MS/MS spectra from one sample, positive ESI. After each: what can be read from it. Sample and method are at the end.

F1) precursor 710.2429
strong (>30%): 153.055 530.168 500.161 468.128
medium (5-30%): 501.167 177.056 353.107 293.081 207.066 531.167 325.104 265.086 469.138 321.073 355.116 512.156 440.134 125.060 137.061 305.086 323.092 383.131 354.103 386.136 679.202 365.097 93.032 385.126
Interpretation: Formula candidates: C36H40NO14+, score 0.14. RT 196 s.

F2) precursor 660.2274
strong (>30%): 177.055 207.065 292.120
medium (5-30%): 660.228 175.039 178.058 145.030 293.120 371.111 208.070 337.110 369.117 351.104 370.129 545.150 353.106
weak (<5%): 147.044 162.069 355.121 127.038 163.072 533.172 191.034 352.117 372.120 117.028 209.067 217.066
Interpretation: Likely formula C32H37NO14 ([M+H]+, ion C32H38NO14+). RT 202 s.

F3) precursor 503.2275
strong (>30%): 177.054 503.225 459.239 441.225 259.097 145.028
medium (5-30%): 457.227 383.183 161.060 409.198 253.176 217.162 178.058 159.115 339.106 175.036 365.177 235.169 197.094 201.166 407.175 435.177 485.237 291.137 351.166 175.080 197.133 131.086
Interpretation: Precursor loses CO2 to 459.239. Ion formula probably C27H35O9+. RT 206 s.

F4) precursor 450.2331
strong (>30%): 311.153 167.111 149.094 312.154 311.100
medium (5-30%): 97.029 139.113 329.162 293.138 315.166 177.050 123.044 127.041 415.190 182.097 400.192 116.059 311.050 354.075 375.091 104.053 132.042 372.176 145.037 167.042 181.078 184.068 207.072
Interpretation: Composition C20H36NO10+; not identified further. This scan alone may not settle the call. Some main peaks are unassigned, so the spectrum may be mixed. RT 193 s.

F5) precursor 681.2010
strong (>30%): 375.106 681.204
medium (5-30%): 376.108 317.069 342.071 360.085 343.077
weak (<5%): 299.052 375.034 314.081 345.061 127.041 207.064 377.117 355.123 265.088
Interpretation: Likely formula C31H36O17 ([M+H]+, ion C31H37O17+). RT 209 s.

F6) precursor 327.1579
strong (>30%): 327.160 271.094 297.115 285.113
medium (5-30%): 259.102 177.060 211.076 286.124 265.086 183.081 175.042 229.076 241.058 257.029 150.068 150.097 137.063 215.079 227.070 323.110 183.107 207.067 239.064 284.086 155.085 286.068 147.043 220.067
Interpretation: Precursor loses C3H6 to 285.113. Peaks explained: 297.115 C18H17O4+, 285.113 C17H17O4+, 211.076 C14H11O2+. Likely formula C20H22O4 ([M+H]+, ion C20H23O4+). RT 202 s.

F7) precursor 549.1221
strong (>30%): 301.070 549.119 207.066 303.088
medium (5-30%): 175.043 177.050 302.074 337.109 153.019 163.037 286.043 147.040 293.080 513.324 369.110 176.845 351.119 547.183 207.102 231.050 347.079 352.111 522.218 359.075 365.106 150.053 325.105 335.088
Interpretation: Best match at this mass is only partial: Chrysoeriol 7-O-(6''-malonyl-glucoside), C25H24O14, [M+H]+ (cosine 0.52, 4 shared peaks). RT 201 s.

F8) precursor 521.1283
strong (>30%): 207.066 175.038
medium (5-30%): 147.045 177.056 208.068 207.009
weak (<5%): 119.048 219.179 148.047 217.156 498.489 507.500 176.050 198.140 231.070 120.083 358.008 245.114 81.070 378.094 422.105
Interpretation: Fragment formulas: 207.066 C11H11O4+, 175.038 C10H7O3+. Ion formula probably C24H25O13+. RT 201 s.
Ranked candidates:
- COc1cc(C=CC(=O)OC(C(=O)O)C(Cc2ccc(O)c(O)c2)(OC(C)=O)C(=O)O)cc(OC)c1O as [M+H]+ (in silico): 8%
- COc1cc(C=CC(=O)OC2OC(COC(=O)c3cc(O)c(O)c(O)c3)C(O)C(O)C2O)cc(OC)c1O as [M+H-H2O]+: 4%
- none of these: 88%

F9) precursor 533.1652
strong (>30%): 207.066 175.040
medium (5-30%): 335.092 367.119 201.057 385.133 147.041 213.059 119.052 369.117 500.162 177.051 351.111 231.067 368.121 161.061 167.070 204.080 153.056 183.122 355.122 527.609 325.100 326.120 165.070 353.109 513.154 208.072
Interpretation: Main product ions: 367.119 C21H19O6+, 335.092 C20H15O5+, 207.066 C11H11O4+, 175.040 C10H7O3+. Ion formula probably C26H29O12+. RT 204 s.

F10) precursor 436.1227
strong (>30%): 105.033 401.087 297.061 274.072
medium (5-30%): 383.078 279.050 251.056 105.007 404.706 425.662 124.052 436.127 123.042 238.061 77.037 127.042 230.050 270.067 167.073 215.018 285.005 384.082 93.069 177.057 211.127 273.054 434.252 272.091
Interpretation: Precursor loses H2O + NH3 to 401.087, C6H10O5 to 274.072. Composition C20H22NO10+; not identified further. Class: Organooxygen compounds. This scan alone may not settle the call. RT 211 s.

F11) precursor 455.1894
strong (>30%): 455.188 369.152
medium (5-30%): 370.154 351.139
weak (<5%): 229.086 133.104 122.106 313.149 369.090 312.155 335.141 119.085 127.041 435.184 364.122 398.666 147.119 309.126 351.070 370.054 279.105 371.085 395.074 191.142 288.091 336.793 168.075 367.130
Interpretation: Likely formula C20H32O10 ([M+Na]+, ion C20H32NaO10+). This scan alone may not settle the call. RT 192 s.

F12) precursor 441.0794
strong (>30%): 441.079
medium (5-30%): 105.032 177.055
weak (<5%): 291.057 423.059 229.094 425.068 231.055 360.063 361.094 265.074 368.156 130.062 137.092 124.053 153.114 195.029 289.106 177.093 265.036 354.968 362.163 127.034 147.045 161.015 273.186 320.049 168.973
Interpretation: Composition C20H18NaO10+; not identified further. Another ion of the same compound would help confirm this. RT 199 s.

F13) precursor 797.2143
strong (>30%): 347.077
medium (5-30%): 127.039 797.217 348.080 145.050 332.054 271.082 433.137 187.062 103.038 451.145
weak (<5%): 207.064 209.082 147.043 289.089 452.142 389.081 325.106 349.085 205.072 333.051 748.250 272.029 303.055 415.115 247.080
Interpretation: Likely formula C35H40O21 ([M+H]+, ion C35H41O21+). RT 204 s.

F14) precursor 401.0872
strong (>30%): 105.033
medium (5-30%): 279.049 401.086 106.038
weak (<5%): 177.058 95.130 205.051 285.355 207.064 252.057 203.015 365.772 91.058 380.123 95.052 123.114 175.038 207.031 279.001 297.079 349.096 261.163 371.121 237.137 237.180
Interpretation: Ion formula probably C20H17O9+. RT 198 s.

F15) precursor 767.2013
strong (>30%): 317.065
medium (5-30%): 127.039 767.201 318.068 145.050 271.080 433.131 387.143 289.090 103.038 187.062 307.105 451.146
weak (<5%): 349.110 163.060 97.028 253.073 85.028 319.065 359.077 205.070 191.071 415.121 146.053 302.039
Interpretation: Likely formula C34H38O20 ([M+H]+, ion C34H39O20+). RT 201 s.
Ranked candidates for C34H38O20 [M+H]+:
- COc1cc(-c2oc3cc(O)cc(O)c3c(=O)c2OC2OC(COC(=O)CC(C)(O)CC(=O)O)C(O)C(O)C2OC2OC(C)C(=O)C(O)C2O)ccc1O (in silico): 11%
- none of these: 89%

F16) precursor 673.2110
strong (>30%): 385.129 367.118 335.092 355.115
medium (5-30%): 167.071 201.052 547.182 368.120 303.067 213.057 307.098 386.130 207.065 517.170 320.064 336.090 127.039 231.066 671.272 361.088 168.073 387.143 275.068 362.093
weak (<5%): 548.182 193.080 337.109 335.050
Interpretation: Ion formula probably C33H37O15+. RT 201 s.

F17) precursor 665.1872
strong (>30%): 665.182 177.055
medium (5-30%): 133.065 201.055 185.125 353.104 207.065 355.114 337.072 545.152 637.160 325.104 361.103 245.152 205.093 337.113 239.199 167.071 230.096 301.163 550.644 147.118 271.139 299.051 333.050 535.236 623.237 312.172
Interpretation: Precursor loses C2H4 to 637.160. Ion formula probably C32H34NaO14+. Another ion of the same compound would help confirm this. RT 204 s.

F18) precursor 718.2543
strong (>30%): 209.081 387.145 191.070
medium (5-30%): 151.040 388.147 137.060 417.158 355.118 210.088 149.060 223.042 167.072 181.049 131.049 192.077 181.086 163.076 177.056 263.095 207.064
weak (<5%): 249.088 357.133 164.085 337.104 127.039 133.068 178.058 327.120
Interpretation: Formula candidates: C31H44NO18+, score 0.45. RT 194 s.

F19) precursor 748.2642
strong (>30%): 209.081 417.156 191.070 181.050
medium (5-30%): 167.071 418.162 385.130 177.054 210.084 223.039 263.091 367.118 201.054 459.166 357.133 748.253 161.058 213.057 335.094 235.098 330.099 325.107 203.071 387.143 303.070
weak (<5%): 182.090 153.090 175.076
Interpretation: Ion formula probably C32H46NO19+. This scan alone may not settle the call. RT 192 s.

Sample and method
Organism or sample type: Citrus sinensis
Mass spectrometer: maXis 4G
Preparation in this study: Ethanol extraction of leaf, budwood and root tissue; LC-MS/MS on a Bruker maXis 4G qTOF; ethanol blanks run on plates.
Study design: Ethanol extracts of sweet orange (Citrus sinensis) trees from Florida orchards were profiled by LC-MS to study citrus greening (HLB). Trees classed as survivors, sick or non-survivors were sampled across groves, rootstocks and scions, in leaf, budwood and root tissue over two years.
Sample metadata: strain: Valencia scion; disease rating: 2.5; genotype: rootstock Swingle; setting: orchard grove; extract: ethanol; material: Budwood
Title: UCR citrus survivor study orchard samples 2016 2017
